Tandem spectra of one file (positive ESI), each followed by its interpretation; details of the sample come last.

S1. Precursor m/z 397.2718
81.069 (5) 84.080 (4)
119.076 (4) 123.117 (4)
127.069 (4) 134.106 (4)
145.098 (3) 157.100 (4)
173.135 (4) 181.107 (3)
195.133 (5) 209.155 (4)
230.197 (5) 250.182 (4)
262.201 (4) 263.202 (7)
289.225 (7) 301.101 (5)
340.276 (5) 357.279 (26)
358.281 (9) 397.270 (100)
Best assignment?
Low-mass fragments fit 123.117 C9H15+, 84.080 C5H10N+. RT 3.4 min.

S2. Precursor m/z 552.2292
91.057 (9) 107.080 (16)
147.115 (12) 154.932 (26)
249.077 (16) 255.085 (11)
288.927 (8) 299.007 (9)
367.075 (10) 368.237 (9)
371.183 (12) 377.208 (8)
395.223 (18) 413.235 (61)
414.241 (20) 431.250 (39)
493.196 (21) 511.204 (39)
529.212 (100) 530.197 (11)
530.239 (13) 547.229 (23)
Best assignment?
Low-mass fragments fit 107.080 C3H11N2O2+. RT 3.4 min.

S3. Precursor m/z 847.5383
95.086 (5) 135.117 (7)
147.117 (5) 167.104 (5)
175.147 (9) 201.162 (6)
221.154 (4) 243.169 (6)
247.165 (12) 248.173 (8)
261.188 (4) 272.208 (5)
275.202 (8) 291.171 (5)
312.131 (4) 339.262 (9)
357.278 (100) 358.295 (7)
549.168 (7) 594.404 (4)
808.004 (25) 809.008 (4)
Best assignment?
Tentative composition C48H79O10S+. RT 3.3 min.
Peaks: m/z 291.171 C21H23O+ | m/z 275.202 C15H31O2S+ | m/z 261.188 C14H29O2S+ | m/z 221.154 C14H21O2+ | m/z 201.162 C15H21+ | m/z 175.147 C13H19+ | m/z 147.117 C11H15+ | m/z 135.117 C10H15+ | m/z 95.086 C7H11+

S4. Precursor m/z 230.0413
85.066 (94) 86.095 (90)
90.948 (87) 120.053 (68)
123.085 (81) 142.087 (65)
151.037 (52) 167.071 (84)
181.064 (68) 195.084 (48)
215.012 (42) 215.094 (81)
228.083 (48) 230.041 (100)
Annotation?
Tentative composition C10H9NNaO4+. Another ion of the same compound would help confirm this. RT 0.7 min.

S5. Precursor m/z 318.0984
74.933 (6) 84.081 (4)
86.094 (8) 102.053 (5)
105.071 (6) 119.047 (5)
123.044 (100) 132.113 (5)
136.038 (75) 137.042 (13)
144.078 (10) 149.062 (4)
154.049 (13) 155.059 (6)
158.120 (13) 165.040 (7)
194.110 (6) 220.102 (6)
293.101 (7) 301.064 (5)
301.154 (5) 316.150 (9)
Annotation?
C16H16NO6+; most likely C16H15NO6 as [M+H]+. No structure assigned. RT 2.6 min.
Peaks: m/z 154.049 C7H8NO3+ | m/z 136.038 C7H6NO2+ | m/z 123.044 C7H7O2+ | m/z 84.081 C5H10N+

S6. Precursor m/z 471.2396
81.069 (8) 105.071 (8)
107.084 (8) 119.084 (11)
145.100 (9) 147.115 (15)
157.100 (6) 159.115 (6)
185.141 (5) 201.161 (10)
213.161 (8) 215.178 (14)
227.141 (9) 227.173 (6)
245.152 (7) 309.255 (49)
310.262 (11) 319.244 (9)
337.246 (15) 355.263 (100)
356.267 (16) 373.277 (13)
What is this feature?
C24H39O7S+; most likely C24H38O7S as [M+H]+. No structure assigned. RT 3.2 min.
Candidates for C24H38O7S [M+H]+, with the chance of each: CC(CCC(=O)O)C1CCC2C3CCC4CC(OS(=O)(=O)O)CCC4(C)C3CC(=O)C12C (in silico), p=0.13 | other, p=0.87
Peaks: m/z 355.263 C21H39O2S+ | m/z 319.244 C21H35S+ | m/z 309.255 C23H33+ | m/z 245.152 C16H21O2+ | m/z 227.141 C16H19O+ | m/z 215.178 C16H23+ | m/z 157.100 C12H13+ | m/z 145.100 C11H13+ | m/z 119.084 C9H11+ | m/z 107.084 C8H11+ | m/z 81.069 C6H9+

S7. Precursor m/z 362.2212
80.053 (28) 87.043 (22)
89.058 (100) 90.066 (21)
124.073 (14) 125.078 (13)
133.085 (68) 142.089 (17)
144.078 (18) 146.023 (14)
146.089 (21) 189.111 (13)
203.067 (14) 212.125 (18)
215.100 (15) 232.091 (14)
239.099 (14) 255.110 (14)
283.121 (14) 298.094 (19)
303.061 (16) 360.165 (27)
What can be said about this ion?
Low-mass fragments fit 89.058 C4H9O2+, 87.043 C4H7O2+. RT 2.6 min.

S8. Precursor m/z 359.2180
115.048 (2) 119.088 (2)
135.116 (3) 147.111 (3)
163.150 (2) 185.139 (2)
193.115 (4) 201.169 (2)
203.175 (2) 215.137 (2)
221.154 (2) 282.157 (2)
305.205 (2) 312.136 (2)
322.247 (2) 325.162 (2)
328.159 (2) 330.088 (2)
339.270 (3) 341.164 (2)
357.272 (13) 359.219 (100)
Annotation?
Low-mass fragments fit 135.116 C10H15+. RT 3.5 min.

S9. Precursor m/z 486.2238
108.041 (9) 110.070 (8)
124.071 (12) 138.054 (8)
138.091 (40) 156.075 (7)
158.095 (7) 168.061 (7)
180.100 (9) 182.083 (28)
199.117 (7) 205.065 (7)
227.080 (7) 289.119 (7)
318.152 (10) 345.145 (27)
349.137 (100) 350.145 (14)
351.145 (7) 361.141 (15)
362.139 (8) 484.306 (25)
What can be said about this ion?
Low-mass fragments fit 110.070 C5H8N3+. Ranked ion formulas (unconfirmed): C25H32N3O7+ (score 0.39, explains 87%). RT 2.8 min.

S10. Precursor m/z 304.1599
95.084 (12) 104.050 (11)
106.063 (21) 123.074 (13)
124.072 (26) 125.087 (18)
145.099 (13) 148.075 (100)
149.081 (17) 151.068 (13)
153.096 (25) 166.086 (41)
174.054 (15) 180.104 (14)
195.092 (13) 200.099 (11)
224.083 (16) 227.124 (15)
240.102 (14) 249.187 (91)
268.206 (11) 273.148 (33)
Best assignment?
Low-mass fragments fit 104.050 C7H6N+. RT 3.1 min.

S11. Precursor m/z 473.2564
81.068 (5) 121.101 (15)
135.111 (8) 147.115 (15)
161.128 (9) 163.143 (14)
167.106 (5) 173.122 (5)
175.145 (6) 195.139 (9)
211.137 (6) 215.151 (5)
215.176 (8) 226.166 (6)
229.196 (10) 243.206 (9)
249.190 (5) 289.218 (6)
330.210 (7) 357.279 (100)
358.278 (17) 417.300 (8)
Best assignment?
C24H41O7S+; most likely C24H40O7S as [M+H]+. No structure assigned. RT 3.4 min.
Peaks: m/z 357.279 C21H41O2S+ | m/z 289.218 C16H33O2S+ | m/z 229.196 C14H29S+ | m/z 167.106 C10H15O2+ | m/z 121.101 C9H13+

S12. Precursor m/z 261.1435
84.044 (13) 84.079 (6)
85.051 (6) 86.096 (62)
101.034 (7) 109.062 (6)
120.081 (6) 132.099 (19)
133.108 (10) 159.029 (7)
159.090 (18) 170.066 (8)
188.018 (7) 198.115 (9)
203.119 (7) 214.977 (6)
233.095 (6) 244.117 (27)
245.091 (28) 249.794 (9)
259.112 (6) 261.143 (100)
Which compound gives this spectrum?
Tentatively gamma-Glutamylleucine, CC(C)CC(NC(=O)CCC(N)C(=O)O)C(=O)O or a related isomer (C11H20N2O5, [M+H]+). RT 1.1 min.
Candidates for C11H20N2O5 [M+H]+, with the chance of each: gamma-Glutamylleucine, CC(C)CC(NC(=O)CCC(N)C(=O)O)C(=O)O, p=0.37 | gamma-Glu-Ile, CCC(C)C(NC(=O)CCC(N)C(=O)O)C(=O)O, p=0.29 | other, p=0.34
Peaks: m/z 261.143 C11H21N2O5+ precursor | m/z 244.117 C11H18NO5+ | m/z 159.090 C10H11N2+ | m/z 120.081 C8H10N+ | m/z 101.034 C3H5N2O2+ | m/z 86.096 C5H12N+ | m/z 84.079 C5H10N+ | m/z 84.044 C4H6NO+

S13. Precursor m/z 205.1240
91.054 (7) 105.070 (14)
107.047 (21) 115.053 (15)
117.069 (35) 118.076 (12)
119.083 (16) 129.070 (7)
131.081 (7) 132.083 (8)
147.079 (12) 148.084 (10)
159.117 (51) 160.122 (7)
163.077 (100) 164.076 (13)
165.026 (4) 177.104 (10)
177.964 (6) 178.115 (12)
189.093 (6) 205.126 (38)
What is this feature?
Mass differences fit C3H6 to 163.077, CH2O2 to 159.117. Low-mass fragments fit 159.117 C12H15+, 129.070 C10H9+, 105.070 C8H9+. RT 2.9 min.
